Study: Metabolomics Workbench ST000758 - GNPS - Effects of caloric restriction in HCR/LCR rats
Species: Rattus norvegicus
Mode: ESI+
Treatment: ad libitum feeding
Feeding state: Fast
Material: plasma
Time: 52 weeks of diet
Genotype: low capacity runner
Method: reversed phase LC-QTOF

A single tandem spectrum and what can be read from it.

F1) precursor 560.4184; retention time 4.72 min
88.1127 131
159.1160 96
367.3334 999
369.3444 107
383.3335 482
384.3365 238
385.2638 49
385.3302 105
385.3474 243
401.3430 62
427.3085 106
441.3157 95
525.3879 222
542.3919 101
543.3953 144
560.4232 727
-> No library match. No confident formula. Precursor loses NH3 to 543.3953. Low-mass fragments fit 88.1127 C5H14N+.
